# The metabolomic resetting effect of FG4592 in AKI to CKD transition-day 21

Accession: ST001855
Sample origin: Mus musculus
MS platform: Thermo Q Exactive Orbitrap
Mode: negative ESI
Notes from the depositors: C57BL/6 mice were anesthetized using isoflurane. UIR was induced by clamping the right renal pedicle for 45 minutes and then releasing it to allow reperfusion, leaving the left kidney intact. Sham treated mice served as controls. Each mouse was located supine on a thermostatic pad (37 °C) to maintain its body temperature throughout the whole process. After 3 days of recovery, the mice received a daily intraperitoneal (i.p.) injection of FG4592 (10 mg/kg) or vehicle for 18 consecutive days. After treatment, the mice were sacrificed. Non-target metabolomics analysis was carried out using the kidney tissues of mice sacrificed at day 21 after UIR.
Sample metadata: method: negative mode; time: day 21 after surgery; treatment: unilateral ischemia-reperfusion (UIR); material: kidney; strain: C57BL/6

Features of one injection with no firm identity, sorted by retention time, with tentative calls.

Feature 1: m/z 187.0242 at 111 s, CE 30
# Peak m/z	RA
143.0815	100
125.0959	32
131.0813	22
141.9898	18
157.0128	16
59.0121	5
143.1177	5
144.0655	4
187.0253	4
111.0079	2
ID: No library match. Formula: undetermined. By mass alone: 59.0121 C2H3O2-. The spectrum may be mixed.

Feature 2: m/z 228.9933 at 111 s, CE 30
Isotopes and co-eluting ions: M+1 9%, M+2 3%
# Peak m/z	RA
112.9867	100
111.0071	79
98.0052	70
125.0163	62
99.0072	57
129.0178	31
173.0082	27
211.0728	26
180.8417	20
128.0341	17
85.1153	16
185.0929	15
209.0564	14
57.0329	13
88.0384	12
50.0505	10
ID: Ion formula probably C6H8ClO7-. What was isolated is the M+2 isotope of that ion.

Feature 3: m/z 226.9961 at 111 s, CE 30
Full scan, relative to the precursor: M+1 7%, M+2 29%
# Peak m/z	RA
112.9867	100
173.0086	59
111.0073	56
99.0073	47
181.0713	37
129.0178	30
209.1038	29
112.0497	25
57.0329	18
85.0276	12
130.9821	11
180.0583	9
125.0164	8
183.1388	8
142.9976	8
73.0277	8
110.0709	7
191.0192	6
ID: Likely formula C6H9ClO7 ([M-H]-, ion C6H8ClO7-).
Fragment ions: 57.0329 C3H5O- (loss of C3H3ClO6); 73.0277 C3H5O2- (loss of C3H3ClO5); 85.0276 C4H5O2- (loss of C2H3ClO5); 99.0073 C4H3O3- (loss of C2H5ClO4); 111.0073 C5H3O3- (loss of CH5ClO4); 112.9867 C4HO4- (loss of C2H7ClO3); 129.0178 C5H5O4- (loss of CH3ClO3); 142.9976 C5H3O5- (loss of CH5ClO2); 173.0086 C6H5O6- (loss of H3ClO); 191.0192 C6H7O7- (loss of HCl)
Candidates, with the chance of each: O=C1OC(C(O)CO)C2(O)OC12O as [M+Cl]- (8%); 5-[(1S)-1,2-dihydroxyethyl]-4-hydroperoxyoxolane-2,3-dione, O=C1OC(C(O)CO)C(OO)C1=O as [M+Cl]- (7%); 5-[(1S)-1,2-dihydroxyethyl]-3,3-dihydroxyoxolane-2,4-dione, O=C1OC(C(O)CO)C(=O)C1(O)O as [M+Cl]- (6%); O=C(O)C(O)C(O)C(Cl)C(O)C(=O)O as [M-H]- (in silico) (4%); something else (75%)

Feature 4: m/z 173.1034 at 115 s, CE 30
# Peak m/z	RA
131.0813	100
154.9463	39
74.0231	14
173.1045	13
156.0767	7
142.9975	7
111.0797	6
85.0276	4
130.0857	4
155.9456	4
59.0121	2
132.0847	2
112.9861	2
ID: Likely Arginine, NC(N)=NCCCC(N)C(=O)O (C6H14N4O2, [M-H]-). The spectrum may be mixed.
Fragment ions: 74.0231 C2H4NO2- glycinate; 85.0276 C4H5O2- (loss of C2H8N4); 131.0813 C5H11N2O2- (loss of CH2N2); 156.0767 C6H10N3O2- (loss of NH3); 173.1045 C6H13N4O2- precursor
Candidates for C6H14N4O2 [M-H]-, with the chance of each: Arginine, NC(N)=NCCCC(N)C(=O)O (84%); something else (16%)

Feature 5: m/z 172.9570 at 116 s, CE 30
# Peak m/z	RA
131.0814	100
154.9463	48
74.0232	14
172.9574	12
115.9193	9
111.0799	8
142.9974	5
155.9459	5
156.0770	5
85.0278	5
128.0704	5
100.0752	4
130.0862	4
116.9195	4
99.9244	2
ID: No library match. Formula: undetermined. Mass differences fit H2O to 154.9463. The spectrum may be mixed.

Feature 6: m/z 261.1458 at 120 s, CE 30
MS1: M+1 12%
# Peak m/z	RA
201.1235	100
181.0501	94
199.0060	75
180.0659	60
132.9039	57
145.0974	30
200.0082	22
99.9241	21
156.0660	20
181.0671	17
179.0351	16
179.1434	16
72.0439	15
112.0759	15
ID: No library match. Formula: undetermined. Mass differences fit C2H4O2 to 201.1235. By mass alone: 72.0439 C3H6NO-.

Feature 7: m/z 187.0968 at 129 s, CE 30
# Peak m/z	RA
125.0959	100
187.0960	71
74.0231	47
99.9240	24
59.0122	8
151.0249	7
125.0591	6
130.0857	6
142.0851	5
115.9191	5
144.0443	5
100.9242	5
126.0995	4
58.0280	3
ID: [M-H]- of C9H16O4; a weak lead is Azelaic acid, O=C(O)CCCCCCCC(=O)O or something close to it. Class: Fatty Acyls.
Fragment ions: 59.0122 C2H3O2- (loss of C7H12O2); 125.0591 C7H9O2- (loss of C2H6O2); 125.0959 C8H13O- (loss of CH2O3); 187.0960 C9H15O4- precursor
Candidates for C9H16O4 [M-H]-, with the chance of each: Azelaic acid, O=C(O)CCCCCCCC(=O)O (30%); 3,4-dimethylheptanedioic acid, CC(CCC(=O)O)C(C)CC(=O)O (10%); 3,5-dimethylheptanedioic acid, CC(CC(=O)O)CC(C)CC(=O)O (3%); something else (57%)

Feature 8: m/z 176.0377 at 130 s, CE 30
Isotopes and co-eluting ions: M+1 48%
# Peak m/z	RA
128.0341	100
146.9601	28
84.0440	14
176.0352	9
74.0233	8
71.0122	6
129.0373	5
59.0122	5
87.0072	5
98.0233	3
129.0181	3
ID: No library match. Formula: undetermined. Mass differences fit CH4S to 128.0341. By mass alone: 74.0233 C2H4NO2-, 71.0122 C3H3O2-, 59.0122 C2H3O2-.

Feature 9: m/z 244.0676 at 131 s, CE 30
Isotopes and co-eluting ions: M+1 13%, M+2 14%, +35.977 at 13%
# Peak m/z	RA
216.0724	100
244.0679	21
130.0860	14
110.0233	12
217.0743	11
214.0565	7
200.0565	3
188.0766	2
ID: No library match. Formula: undetermined. Mass differences fit CO to 216.0724.

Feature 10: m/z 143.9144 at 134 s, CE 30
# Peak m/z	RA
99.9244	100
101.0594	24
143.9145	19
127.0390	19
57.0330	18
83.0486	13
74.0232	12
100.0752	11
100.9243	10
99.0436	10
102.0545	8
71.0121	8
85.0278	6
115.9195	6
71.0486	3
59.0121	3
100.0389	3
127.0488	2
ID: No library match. Formula: undetermined. Mass differences fit CO2 to 99.9244. The spectrum may be mixed.

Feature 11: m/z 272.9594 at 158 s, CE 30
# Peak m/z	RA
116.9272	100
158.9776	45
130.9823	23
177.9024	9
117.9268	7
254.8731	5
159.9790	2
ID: Reads as inorganic or metal-containing ion. The spectrum may be mixed.

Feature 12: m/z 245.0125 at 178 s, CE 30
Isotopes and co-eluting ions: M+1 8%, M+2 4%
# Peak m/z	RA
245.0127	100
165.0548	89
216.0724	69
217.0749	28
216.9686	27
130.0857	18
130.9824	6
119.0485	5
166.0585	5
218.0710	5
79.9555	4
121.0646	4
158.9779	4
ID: Likely formula C9H10O6S ([M-H]-, ion C9H9O6S-).

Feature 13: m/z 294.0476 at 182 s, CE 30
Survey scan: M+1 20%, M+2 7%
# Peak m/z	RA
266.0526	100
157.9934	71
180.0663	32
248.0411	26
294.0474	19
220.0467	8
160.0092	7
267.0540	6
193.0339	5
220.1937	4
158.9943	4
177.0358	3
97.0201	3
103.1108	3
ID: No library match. Formula: undetermined. Mass differences fit CO to 266.0526, CH2O2 to 248.0411.

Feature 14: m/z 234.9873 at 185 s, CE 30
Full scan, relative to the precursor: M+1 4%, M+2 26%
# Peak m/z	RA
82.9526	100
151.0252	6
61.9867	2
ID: Reads as inorganic or metal-containing ion.

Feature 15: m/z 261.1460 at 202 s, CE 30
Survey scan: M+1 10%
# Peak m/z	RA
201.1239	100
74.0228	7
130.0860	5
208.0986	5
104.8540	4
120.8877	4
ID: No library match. Formula: undetermined. Mass differences fit C2H4O2 to 201.1239. By mass alone: 74.0228 C2H4NO2-.

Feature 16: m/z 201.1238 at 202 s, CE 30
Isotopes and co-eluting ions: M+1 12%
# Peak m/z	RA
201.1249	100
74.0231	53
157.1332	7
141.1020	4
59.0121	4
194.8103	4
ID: Likely formula C9H18N2O3 ([M-H]-, ion C9H17N2O3-).
Fragment ions: 59.0121 C2H3O2- (loss of C7H14N2O); 74.0231 C2H4NO2- (loss of C7H13NO); 141.1020 C7H13N2O- (loss of C2H4O2); 157.1332 C8H17N2O- (loss of CO2); 201.1249 C9H17N2O3- precursor

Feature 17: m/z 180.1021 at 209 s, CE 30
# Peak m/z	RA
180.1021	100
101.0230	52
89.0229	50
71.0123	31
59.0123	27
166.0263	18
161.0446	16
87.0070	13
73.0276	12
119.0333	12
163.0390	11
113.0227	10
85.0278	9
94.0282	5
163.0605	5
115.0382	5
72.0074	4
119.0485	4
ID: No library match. Formula: undetermined. By mass alone: 73.0276 C3H5O2-, 72.0074 C2H2NO2-, 71.0123 C3H3O2-, 59.0123 C2H3O2-. The spectrum may be mixed.

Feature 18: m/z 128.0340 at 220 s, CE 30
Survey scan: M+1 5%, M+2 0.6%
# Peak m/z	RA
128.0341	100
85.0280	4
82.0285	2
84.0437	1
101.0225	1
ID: Composition C5H6NO3-; not identified further. A better scan would help confirm this.
Fragment ions: 82.0285 C4H4NO- (loss of CH2O2); 84.0437 C4H6NO- (loss of CO2); 85.0280 C4H5O2- (loss of HNCO); 101.0225 C4H5O3- (loss of HCN); 128.0341 C5H6NO3- precursor

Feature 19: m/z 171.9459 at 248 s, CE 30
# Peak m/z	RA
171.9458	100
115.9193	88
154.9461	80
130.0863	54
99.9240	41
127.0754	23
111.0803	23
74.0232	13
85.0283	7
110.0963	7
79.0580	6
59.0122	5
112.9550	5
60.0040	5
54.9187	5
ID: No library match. Formula: undetermined.

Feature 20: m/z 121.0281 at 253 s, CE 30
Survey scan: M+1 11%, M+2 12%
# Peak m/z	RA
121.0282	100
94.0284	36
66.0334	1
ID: Ion formula probably C7H5O2-. Possibly formed in the source.

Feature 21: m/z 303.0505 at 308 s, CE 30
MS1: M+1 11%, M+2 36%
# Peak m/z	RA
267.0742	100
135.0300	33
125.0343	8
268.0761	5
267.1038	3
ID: Tentatively Inosine, O=c1nc[nH]c2c1ncn2C1OC(CO)C(O)C1O (C10H12N4O5, [M+Cl]-).
Fragment ions: 125.0343 C5H5N2O2- (loss of C5H7ClN2O3); 267.0742 C10H11N4O5- (loss of HCl)
Candidates for C10H12N4O5 [M+Cl]-, with the chance of each: Inosine, O=c1nc[nH]c2c1ncn2C1OC(CO)C(O)C1O (60%); something else (40%)

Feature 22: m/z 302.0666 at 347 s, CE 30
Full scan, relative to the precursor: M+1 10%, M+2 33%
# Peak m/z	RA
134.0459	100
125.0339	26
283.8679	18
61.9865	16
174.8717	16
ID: Ion formula probably C10H13ClN5O4-.
Fragment ions: 125.0339 C5H5N2O2- (loss of C5H8ClN3O2)

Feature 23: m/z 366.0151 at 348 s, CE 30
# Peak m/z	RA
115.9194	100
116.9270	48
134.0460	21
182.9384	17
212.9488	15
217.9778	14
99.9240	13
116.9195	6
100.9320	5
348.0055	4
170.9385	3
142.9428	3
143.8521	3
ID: Reads as inorganic or metal-containing ion.

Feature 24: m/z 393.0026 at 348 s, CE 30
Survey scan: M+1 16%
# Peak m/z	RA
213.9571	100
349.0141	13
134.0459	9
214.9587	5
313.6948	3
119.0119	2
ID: Reads as inorganic or metal-containing ion.

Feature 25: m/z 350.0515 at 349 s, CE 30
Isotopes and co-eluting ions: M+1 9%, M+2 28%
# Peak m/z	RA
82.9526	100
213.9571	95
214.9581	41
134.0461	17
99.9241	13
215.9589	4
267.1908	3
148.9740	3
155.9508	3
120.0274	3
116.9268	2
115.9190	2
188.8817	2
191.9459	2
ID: Reads as inorganic or metal-containing ion.
